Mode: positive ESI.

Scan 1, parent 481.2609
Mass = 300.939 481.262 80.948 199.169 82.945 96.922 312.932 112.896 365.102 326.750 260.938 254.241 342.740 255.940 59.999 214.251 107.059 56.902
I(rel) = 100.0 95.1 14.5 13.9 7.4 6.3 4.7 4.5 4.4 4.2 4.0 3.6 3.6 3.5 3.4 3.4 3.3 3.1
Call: The ion is C20H42NaO11+. This ion alone may not settle the call. Much of the strong signal is not assigned to this ion. It comes off at 0.2 min.

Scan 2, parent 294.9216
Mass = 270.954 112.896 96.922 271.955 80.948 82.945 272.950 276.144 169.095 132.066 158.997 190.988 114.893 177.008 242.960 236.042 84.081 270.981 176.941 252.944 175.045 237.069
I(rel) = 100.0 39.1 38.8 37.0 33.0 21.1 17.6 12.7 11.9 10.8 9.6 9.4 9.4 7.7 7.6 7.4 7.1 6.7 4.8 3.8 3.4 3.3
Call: Reads as inorganic or metal-containing ion. A better scan would help confirm this. It comes off at 0.2 min.

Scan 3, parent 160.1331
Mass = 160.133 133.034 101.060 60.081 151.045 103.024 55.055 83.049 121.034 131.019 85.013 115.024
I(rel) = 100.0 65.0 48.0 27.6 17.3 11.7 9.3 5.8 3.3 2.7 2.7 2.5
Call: The ion is C8H18NO2+. A better scan would help confirm this. It comes off at 0.3 min.

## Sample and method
Organism or sample type: Homo sapiens
Instrument: Q Exactive
Study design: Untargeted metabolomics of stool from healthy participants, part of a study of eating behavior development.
Extract: ethanol-water (9:1)
Clinical group: healthy
Method: C18 RP-UHPLC, Q Exactive, positive mode
Material: stool
Data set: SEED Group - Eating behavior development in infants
Tags: Metabolomics
Repository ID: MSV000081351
